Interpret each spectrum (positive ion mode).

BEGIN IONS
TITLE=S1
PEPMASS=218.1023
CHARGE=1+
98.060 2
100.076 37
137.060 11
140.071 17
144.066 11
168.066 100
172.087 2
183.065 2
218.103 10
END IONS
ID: C9H16NO5+; most likely C9H15NO5 as [M+H]+. No structure assigned. It comes off at 162 s.
Assigned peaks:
  100.076 C5H10NO+
  137.060 C8H9O2+ (CH7NO3 lost)
  140.071 C7H10NO2+ (C2H6O3 lost)
  144.066 C6H10NO3+ (C3H6O2 lost)
  168.066 C8H10NO3+ (CH6O2 lost)
  218.103 C9H16NO5+ precursor

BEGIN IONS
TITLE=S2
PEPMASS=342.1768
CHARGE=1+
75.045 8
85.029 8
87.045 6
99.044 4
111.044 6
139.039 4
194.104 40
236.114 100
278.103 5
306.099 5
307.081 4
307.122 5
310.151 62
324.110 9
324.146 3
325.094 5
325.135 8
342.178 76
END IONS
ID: Best ion formula, uncertain: C13H28NO9+. A better scan would help confirm this. It comes off at 150 s.
Assigned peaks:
  75.045 C3H7O2+
  85.029 C4H5O2+
  87.045 C4H7O2+
  99.044 C5H7O2+
  111.044 C6H7O2+
  194.104 C7H16NO5+
  236.114 C9H18NO6+
  310.151 C12H24NO8+ (CH4O lost)
  342.178 C13H28NO9+ precursor

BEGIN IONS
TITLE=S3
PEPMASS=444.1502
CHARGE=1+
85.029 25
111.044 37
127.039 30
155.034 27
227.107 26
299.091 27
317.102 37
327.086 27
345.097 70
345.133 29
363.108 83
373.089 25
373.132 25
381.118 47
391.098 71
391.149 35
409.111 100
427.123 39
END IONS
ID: The ion is C19H26NO11+. It comes off at 153 s.
Assigned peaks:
  85.029 C4H5O2+
  111.044 C6H7O2+
  127.039 C6H7O3+
  155.034 C7H7O4+
  227.107 C15H15O2+
  317.102 C17H17O6+
  345.097 C18H17O7+ (CH9NO4 lost)
  363.108 C18H19O8+ (CH7NO3 lost)
  381.118 C18H21O9+ (CH5NO2 lost)
  391.149 C16H25NO10+•

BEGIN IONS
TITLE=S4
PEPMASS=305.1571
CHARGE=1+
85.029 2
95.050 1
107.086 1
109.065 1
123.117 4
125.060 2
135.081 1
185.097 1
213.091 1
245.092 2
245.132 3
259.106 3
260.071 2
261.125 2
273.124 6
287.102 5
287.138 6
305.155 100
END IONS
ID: Small ions: 135.081 C9H11O+, 125.060 C7H9O2+, 123.117 C9H15+, 109.065 C7H9O+, 107.086 C8H11+, 95.050 C6H7O+, 85.029 C4H5O2+. Formula: undetermined. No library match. It comes off at 176 s.

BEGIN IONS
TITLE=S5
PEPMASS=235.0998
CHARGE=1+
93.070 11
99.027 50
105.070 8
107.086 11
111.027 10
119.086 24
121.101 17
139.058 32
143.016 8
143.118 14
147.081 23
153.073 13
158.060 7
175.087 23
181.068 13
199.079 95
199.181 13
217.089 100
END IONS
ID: Losses from the precursor: H2O to 217.089, 2 H2O to 199.079, 3 H2O to 181.068. Small ions: 121.101 C9H13+, 119.086 C9H11+, 107.086 C8H11+, 105.070 C8H9+, 93.070 C7H9+. Formula: undetermined. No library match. It comes off at 166 s.

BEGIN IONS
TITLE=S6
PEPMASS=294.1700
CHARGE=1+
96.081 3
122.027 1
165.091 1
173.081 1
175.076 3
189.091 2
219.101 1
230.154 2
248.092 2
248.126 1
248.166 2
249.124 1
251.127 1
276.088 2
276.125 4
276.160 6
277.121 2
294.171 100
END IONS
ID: The ion is C16H24NO4+. It comes off at 170 s.

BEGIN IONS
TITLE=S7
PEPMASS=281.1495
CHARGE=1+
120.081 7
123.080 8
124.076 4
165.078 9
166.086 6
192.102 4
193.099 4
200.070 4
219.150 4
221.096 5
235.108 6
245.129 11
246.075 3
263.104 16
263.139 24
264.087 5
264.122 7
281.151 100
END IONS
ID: The ion is C14H21N2O4+. A better scan would help confirm this. It comes off at 158 s.
Assigned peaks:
  120.081 C8H10N+
  124.076 C7H10NO+
  166.086 C9H12NO2+
  192.102 C11H14NO2+ (C3H7NO2 lost)
  219.150 C13H19N2O+ (CH2O3 lost)
  235.108 C12H15N2O3+ (C2H6O lost)
  245.129 C14H17N2O2+ (2 H2O lost)
  263.139 C14H19N2O3+ (H2O lost)
  281.151 C14H21N2O4+ precursor

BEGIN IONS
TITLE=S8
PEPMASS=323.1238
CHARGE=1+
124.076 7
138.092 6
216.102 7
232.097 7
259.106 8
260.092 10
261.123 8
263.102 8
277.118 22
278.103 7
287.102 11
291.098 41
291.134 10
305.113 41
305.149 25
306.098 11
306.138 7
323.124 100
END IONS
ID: The ion is C15H19N2O6+. It comes off at 168 s.
Assigned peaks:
  124.076 C7H10NO+
  138.092 C8H12NO+
  216.102 C13H14NO2+
  232.097 C13H14NO3+ (C2H5NO3 lost)
  259.106 C11H17NO6+•
  260.092 C14H14NO4+ (CH5NO2 lost)
  261.123 C14H17N2O3+ (CH2O3 lost)
  278.103 C14H16NO5+ (CH3NO lost)
  291.098 C14H15N2O5+ (CH4O lost)
  306.098 C15H16NO6+ (NH3 lost)
  323.124 C15H19N2O6+ precursor

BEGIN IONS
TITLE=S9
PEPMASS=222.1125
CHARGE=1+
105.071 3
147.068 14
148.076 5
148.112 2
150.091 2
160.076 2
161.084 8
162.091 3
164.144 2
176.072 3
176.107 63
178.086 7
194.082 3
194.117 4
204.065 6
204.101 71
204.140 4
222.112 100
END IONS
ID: C12H16NO3+; most likely C12H15NO3 as [M+H]+. No structure assigned. It comes off at 153 s.
Assigned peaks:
  147.068 C9H9NO+•
  148.076 C9H10NO+ (C3H6O2 lost)
  161.084 C10H11NO+•
  176.107 C11H14NO+ (CH2O2 lost)
  178.086 C10H12NO2+ (C2H4O lost)
  194.082 C10H12NO3+ (C2H4 lost)
  222.112 C12H16NO3+ precursor

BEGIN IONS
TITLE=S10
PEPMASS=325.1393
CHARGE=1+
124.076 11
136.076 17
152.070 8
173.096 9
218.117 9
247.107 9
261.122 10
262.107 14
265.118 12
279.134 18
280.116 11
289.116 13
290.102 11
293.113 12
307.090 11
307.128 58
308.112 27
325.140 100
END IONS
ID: The ion is C15H21N2O6+. It comes off at 162 s.

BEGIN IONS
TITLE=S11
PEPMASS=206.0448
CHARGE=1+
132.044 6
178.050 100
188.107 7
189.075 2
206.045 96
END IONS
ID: [M+H]+ of C10H7NO4; best candidate, uncertain: xanthurenic acid, O=C(O)c1cc(O)c2cccc(O)c2n1. Class: Quinolines and derivatives. It comes off at 159 s.
Assigned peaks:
  132.044 C8H6NO+ (C2H2O3 lost)
  178.050 C9H8NO3+ (CO lost)
  206.045 C10H8NO4+ precursor
Chance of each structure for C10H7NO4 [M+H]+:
  xanthurenic acid, O=C(O)c1cc(O)c2cccc(O)c2n1, p=58%
  6-hydroxykynurenic acid, O=C(O)c1cc(=O)c2cc(O)ccc2[nH]1, p=5%
  not listed, p=37%

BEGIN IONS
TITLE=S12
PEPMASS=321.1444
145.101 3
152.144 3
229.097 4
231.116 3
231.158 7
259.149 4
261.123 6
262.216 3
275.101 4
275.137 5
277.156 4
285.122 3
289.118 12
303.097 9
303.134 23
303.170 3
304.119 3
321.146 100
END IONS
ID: The ion is C16H21N2O5+. A better scan would help confirm this. It comes off at 168 s.

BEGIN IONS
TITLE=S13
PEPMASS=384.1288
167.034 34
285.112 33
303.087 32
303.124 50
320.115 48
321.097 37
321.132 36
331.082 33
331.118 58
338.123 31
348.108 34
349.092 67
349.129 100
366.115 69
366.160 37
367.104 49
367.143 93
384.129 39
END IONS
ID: Best ion formula, uncertain: C17H22NO9+. It comes off at 167 s.
Assigned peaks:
  167.034 C8H7O4+
  303.087 C16H15O6+ (CH7NO3 lost)
  321.097 C16H17O7+ (CH5NO2 lost)
  331.082 C17H15O7+ (2 H2O + NH3 lost)
  348.108 C17H18NO7+ (2 H2O lost)
  349.092 C17H17O8+ (H2O + NH3 lost)
  367.104 C17H19O9+ (NH3 lost)
  384.129 C17H22NO9+ precursor

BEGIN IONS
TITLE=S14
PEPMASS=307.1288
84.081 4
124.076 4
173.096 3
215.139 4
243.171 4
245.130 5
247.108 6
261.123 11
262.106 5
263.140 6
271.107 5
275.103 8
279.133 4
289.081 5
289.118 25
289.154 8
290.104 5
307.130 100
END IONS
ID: Best ion formula, uncertain: C15H19N2O5+. It comes off at 153 s.
Assigned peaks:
  84.081 C5H10N+
  124.076 C7H10NO+
  173.096 C12H13O+
  245.130 C14H17N2O2+ (CH2O3 lost)
  263.140 C14H19N2O3+ (CO2 lost)
  275.103 C14H15N2O4+ (CH4O lost)
  289.118 C15H17N2O4+ (H2O lost)
  290.104 C15H16NO5+ (NH3 lost)
  307.130 C15H19N2O5+ precursor

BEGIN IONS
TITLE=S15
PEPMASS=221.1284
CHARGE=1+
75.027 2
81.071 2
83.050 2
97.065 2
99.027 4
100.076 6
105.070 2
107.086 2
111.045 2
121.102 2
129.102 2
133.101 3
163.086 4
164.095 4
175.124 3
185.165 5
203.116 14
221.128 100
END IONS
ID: The ion is C12H17N2O2+. It comes off at 149 s.
Assigned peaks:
  81.071 C6H9+
  83.050 C5H7O+
  97.065 C6H9O+
  100.076 C5H10NO+
  105.070 C8H9+
  107.086 C8H11+
  111.045 C6H7O2+
  121.102 C9H13+
  129.102 C6H13N2O+ (C6H4O lost)
  163.086 C9H11N2O+ (C3H6O lost)
  164.095 C9H12N2O+•
  175.124 C11H15N2+ (CH2O2 lost)
  221.128 C12H17N2O2+ precursor

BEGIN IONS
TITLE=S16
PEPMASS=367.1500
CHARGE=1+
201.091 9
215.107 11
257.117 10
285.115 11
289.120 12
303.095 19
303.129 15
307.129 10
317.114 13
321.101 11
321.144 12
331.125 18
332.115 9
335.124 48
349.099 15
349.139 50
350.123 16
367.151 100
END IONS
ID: C17H23N2O7+; most likely C17H22N2O7 as [M+H]+. No structure assigned. A better scan would help confirm this. It comes off at 175 s.
Assigned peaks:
  215.107 C14H15O2+
  289.120 C15H17N2O4+ (C2H6O3 lost)
  307.129 C15H19N2O5+ (C2H4O2 lost)
  317.114 C16H17N2O5+ (CH6O2 lost)
  335.124 C16H19N2O6+ (CH4O lost)
  367.151 C17H23N2O7+ precursor

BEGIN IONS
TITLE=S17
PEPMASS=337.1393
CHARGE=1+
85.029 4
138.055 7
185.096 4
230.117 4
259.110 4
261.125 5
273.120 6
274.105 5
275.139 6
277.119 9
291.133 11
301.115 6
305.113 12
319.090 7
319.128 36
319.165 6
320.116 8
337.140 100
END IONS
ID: Best ion formula, uncertain: C16H21N2O6+. It comes off at 157 s.

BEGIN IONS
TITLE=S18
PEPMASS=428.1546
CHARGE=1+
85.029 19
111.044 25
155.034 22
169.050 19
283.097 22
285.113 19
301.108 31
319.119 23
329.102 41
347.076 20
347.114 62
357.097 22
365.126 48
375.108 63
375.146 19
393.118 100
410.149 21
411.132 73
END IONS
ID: C19H26NO10+; most likely C19H22O10 as [M+NH4]+. No structure assigned. It comes off at 154 s.
Assigned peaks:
  85.029 C4H5O2+
  111.044 C6H7O2+
  155.034 C7H7O4+
  169.050 C8H9O4+
  283.097 C17H15O4+
  285.113 C17H17O4+
  301.108 C17H17O5+
  319.119 C17H19O6+
  329.102 C18H17O6+ (CH9NO4 lost)
  347.076 C17H15O8+ (C2H11NO2 lost)
  347.114 C18H19O7+ (CH7NO3 lost)
  375.108 C19H19O8+ (2 H2O + NH3 lost)
  393.118 C19H21O9+ (H2O + NH3 lost)

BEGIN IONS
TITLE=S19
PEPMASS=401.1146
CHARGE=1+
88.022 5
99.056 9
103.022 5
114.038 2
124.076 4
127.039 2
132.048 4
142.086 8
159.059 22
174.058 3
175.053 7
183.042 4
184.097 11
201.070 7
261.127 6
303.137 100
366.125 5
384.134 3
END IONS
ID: [M+H]+ of C13H25N2O8PS; best candidate, uncertain: S-acetylphosphopantotheine, CC(=O)SCCNC(=O)CCNC(=O)C(O)C(C)(C)COP(=O)(O)O. Class: Carboxylic acids and derivatives. A better scan would help confirm this. It comes off at 161 s.
Assigned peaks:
  88.022 C3H6NS+
  99.056 C4H7N2O+
  103.022 C4H7OS+
  124.076 C7H10NO+
  132.048 C5H10NOS+
  142.086 C7H12NO2+
  159.059 C6H11N2OS+
  184.097 C9H14NO3+
  201.070 C8H13N2O2S+
  261.127 C11H21N2O3S+
  303.137 C13H23N2O4S+ (H3PO4 lost)
Chance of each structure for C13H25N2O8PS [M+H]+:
  S-acetylphosphopantotheine, CC(=O)SCCNC(=O)CCNC(=O)C(O)C(C)(C)COP(=O)(O)O, p=59%
  not listed, p=41%

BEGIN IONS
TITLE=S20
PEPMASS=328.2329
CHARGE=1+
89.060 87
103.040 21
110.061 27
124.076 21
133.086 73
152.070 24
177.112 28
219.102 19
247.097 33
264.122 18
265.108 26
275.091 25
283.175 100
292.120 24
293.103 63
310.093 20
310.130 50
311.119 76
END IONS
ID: The ion is C14H34NO7+. Some main peaks are unassigned, so the spectrum may be mixed. It comes off at 176 s.

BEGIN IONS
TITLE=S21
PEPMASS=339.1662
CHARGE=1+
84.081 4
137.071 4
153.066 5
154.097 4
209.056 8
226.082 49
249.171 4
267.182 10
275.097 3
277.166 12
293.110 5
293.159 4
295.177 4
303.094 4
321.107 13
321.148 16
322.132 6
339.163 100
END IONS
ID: Small ions: 154.097 C7H12N3O+, 84.081 C5H10N+. Formula: undetermined. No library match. It comes off at 151 s.

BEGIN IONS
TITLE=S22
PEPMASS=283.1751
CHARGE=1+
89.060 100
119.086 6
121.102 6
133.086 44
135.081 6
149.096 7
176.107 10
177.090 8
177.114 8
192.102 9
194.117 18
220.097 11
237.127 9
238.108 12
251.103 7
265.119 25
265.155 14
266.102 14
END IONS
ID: Small ions: 89.060 C4H9O2+. Ranked ion formulas (unconfirmed): C12H27O7+ (40% of fragment height). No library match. It comes off at 170 s.

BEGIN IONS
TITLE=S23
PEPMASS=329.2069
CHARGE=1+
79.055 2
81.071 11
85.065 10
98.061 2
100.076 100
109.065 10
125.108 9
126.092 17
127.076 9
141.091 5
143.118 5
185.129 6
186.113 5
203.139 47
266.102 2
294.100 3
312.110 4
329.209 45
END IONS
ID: Best ion formula, uncertain: C16H29N2O5+. It comes off at 149 s.
Assigned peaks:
  81.071 C6H9+
  85.065 C5H9O+
  100.076 C5H10NO+
  109.065 C7H9O+
  125.108 C7H13N2+
  126.092 C7H12NO+
  127.076 C7H11O2+
  141.091 C8H13O2+
  143.118 C7H15N2O+
  185.129 C9H17N2O2+
  186.113 C9H16NO3+
  203.139 C9H19N2O3+
  329.209 C16H29N2O5+ precursor

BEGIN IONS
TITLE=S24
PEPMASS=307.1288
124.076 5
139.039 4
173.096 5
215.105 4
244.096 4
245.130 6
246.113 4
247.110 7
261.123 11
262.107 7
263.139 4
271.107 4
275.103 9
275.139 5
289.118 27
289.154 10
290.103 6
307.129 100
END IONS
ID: Best ion formula, uncertain: C15H19N2O5+. It comes off at 174 s.

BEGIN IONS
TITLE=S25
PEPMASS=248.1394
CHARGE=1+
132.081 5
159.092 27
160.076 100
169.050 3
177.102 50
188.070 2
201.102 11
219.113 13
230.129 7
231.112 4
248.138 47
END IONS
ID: [M+H]+ of C13H17N3O2; best candidate, uncertain: 3-amino-N-[2-(5-hydroxy-1H-indol-3-yl)ethyl]propanamide, NCCC(=O)NCCc1c[nH]c2ccc(O)cc12. Class: Indoles and derivatives. It comes off at 169 s.
Assigned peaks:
  132.081 C9H10N+
  159.092 C10H11N2+ (C3H7NO2 lost)
  160.076 C10H10NO+ (C3H8N2O lost)
  177.102 C10H13N2O+ (C3H5NO lost)
  201.102 C12H13N2O+ (CH5NO lost)
  219.113 C12H15N2O2+ (CH3N lost)
  248.138 C13H18N3O2+ precursor
Chance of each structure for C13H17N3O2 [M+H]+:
  3-amino-N-[2-(5-hydroxy-1H-indol-3-yl)ethyl]propanamide, NCCC(=O)NCCc1c[nH]c2ccc(O)cc12, p=69%
  not listed, p=31%

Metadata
Source given for the study: environmental samples
Instrument: Q Exactive
Preparation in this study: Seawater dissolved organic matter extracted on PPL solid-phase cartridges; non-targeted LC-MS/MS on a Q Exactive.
Sample metadata: material: seawater dissolved organic matter, PPL extract; setting: California Current Ecosystem, summer 2019; extract: PPL solid-phase extraction
Data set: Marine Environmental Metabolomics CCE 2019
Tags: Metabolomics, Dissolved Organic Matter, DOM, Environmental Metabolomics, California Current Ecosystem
